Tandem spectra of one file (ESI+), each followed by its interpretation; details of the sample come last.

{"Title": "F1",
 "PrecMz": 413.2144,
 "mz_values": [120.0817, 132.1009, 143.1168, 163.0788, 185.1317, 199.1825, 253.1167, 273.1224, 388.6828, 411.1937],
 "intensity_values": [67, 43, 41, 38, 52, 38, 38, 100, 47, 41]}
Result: Fragments with one fitting formula: 120.0817 C8H10N+. It comes off at 244 s.

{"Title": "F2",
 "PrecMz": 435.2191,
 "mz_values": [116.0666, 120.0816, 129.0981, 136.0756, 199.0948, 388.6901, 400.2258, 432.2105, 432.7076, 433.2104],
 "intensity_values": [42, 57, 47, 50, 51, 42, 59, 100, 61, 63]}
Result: Fragments with one fitting formula: 120.0816 C8H10N+. It comes off at 252 s.

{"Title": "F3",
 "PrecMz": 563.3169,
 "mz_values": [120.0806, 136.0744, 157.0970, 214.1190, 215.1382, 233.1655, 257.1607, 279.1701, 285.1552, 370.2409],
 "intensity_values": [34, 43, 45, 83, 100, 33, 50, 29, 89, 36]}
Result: Fragments with one fitting formula: 120.0806 C8H10N+. It comes off at 253 s.

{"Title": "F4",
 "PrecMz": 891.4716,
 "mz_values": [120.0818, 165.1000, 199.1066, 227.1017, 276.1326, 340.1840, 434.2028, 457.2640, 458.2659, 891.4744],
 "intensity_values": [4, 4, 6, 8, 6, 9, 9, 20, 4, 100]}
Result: Ion formula probably C41H64N9O13+. What was isolated is the M+1 isotope of that ion. It comes off at 257 s.

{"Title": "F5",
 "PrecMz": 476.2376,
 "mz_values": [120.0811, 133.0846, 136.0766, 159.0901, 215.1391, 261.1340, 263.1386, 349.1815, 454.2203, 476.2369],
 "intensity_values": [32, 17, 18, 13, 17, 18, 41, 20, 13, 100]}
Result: Fragments with one fitting formula: 136.0766 C8H10NO+, 120.0811 C8H10N+. It comes off at 264 s.

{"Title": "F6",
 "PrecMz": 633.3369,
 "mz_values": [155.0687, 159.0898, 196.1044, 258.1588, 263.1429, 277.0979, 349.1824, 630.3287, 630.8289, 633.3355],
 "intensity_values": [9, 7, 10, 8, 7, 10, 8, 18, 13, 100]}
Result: Unassigned. It comes off at 286 s.

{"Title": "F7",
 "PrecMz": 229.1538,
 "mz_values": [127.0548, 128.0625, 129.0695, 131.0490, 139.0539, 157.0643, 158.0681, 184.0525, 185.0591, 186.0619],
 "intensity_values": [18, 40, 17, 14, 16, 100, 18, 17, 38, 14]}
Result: Ion formula probably C11H21N2O3+. May be an in-source fragment. Much of the strong signal is not assigned to this ion. It comes off at 303 s.

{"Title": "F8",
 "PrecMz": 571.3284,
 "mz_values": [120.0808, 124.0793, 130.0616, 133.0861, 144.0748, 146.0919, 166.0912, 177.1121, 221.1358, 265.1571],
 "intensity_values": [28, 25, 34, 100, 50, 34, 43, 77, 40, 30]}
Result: Fragments with one fitting formula: 146.0919 C5H12N3O2+, 120.0808 C8H10N+. It comes off at 307 s.

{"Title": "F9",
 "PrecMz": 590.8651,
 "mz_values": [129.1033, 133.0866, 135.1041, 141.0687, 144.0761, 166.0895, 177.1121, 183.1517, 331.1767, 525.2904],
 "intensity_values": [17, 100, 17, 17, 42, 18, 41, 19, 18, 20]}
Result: Fragments with one fitting formula: 144.0761 C5H10N3O2+, 129.1033 C6H13N2O+. It comes off at 311 s.

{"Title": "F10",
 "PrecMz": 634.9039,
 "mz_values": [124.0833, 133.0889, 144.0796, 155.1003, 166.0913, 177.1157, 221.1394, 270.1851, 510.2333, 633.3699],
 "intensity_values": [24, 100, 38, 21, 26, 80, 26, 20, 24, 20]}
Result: No annotation. It comes off at 317 s.

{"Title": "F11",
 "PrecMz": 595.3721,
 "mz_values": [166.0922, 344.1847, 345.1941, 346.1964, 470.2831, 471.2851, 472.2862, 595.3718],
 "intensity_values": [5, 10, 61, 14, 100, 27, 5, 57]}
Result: Formula candidates: C33H56O7P+, score 0.09. It comes off at 324 s.

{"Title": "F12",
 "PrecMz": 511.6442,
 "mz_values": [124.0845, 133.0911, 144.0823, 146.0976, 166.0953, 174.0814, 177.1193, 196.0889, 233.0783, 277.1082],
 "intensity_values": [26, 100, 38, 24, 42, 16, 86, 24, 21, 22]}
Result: Fragments with one fitting formula: 146.0976 C10H12N+, 144.0823 C10H10N+. It comes off at 331 s.

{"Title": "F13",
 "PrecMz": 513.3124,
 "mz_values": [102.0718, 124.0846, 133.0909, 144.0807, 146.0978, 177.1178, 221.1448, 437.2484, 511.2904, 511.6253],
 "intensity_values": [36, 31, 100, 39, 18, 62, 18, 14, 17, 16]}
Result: Fragments with one fitting formula: 146.0978 C10H12N+, 144.0807 C10H10N+. It comes off at 332 s.

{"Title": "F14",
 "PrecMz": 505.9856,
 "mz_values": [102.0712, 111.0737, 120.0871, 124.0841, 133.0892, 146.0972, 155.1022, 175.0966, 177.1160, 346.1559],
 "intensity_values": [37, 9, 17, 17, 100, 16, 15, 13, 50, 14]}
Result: Fragments with one fitting formula: 146.0972 C10H12N+. It comes off at 335 s.

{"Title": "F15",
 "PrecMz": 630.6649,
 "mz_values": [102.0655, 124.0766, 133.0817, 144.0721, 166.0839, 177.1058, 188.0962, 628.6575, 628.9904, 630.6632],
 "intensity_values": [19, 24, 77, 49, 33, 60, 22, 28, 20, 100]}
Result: Fragments with one fitting formula: 124.0766 C7H10NO+, 102.0655 C3H8N3O+. It comes off at 349 s.

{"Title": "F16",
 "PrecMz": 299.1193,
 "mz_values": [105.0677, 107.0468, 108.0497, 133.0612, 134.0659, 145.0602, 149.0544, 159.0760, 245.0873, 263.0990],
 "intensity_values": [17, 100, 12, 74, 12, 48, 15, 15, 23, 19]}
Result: Mass differences fit 2 H2O to 263.0990, 3 H2O to 245.0873. Fragments with one fitting formula: 145.0602 C5H9N2O3+. It comes off at 361 s.

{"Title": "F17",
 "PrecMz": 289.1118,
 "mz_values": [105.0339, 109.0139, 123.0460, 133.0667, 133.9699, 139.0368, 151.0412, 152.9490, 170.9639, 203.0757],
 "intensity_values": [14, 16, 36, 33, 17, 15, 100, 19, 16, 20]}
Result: Formula candidates: C14H17N4OS+, score 0.22. It comes off at 393 s.

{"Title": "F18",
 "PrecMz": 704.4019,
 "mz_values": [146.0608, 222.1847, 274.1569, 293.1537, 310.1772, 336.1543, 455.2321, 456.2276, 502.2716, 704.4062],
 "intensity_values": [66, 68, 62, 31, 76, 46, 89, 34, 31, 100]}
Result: Formula candidates: C35H62NO11S+, score 0.14. It comes off at 420 s.

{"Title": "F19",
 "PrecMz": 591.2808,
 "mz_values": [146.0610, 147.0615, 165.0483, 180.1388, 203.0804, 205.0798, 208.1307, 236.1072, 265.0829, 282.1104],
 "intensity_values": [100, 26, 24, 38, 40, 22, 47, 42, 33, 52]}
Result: Unassigned. It comes off at 439 s.

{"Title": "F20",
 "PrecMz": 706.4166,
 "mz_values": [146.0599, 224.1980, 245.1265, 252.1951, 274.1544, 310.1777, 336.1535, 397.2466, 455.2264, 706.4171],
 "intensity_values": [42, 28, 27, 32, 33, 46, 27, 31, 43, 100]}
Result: Not annotated. It comes off at 440 s.

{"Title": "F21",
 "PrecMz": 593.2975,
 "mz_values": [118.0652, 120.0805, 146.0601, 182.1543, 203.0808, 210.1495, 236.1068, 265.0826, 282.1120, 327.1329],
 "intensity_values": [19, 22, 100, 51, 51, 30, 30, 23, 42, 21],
 "label": ["C8H8N+", "C8H10N+", "C9H8NO+", "C11H20NO+", "C11H11N2O2+", "C12H20NO2+", "C16H14NO+", "C12H13N2O5+", "C17H16NO3+", ""]}
Result: Ion formula probably C32H41N4O7+. It comes off at 465 s.

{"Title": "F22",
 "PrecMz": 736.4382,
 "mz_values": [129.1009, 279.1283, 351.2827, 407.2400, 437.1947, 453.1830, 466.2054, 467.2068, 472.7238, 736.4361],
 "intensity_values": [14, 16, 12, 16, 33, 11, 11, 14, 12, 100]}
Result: Formula candidates: C36H67NO12P+, score 0.13. It comes off at 466 s.

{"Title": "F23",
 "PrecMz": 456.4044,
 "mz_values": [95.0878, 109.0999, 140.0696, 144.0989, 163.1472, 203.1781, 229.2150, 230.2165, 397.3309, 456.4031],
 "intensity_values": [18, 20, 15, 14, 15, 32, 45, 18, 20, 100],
 "label": ["", "", "", "", "C12H19+", "C15H23+", "C14H29O2+", "", "C24H45O4+", "precursor"]}
Result: Ion formula probably C27H54NO4+. It comes off at 676 s.

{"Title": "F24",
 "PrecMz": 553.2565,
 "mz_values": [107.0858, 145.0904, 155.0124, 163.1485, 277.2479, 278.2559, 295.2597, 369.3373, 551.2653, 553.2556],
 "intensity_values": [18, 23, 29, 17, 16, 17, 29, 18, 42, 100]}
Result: Fragments with one fitting formula: 163.1485 C12H19+, 107.0858 C8H11+. It comes off at 727 s.

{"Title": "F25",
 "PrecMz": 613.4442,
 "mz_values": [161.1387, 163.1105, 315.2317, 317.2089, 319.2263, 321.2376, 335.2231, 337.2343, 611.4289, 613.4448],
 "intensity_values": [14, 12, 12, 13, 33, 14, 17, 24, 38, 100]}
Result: Fragments with one fitting formula: 161.1387 C6H17N4O+. It comes off at 769 s.

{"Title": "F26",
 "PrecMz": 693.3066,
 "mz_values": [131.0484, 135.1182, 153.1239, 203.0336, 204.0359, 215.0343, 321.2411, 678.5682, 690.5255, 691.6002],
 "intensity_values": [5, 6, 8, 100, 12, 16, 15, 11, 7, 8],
 "label": ["C9H7O+", "C10H15+", "", "C11H7O4+", "", "C12H7O4+", "C20H33O3+", "", "", ""]}
Result: Ion formula probably C42H45O9+. A better scan would help confirm this. It comes off at 803 s.
Candidates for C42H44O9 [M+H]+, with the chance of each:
17% CC(C)=CCCC(C)=CCOc1c2c(cc3occc13)OC1(C=C2)OC(CCC(C)=CCOc2c3ccoc3cc3oc(=O)ccc23)C(C)(C)O1
4% C=C(C)C(CCC(C)=CCOc1c2ccoc2cc2oc(=O)ccc12)OC(C)(C)CCCC(C)=CCOc1c2ccoc2cc2oc(=O)ccc12 (in silico)
79% not listed

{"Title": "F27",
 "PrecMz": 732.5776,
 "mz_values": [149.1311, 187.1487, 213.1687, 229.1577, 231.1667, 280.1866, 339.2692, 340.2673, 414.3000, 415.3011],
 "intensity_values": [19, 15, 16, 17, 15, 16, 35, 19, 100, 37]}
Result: Not annotated. It comes off at 815 s.

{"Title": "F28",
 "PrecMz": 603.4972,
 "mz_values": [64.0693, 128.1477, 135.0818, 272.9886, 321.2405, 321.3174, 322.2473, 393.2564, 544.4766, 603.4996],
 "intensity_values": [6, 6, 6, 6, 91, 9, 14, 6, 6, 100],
 "label": ["", "", "C9H11O+", "", "C20H33O3+", "C22H41O+", "", "", "", "precursor"]}
Result: Ion formula probably C38H67O5+. It comes off at 890 s.

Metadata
Sample origin: Homo sapiens
MS platform: maXis
Study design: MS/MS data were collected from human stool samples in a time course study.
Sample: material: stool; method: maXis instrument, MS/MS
Title: Human Stool Study from Human Stool
Tags: Human, Time Course, Stool
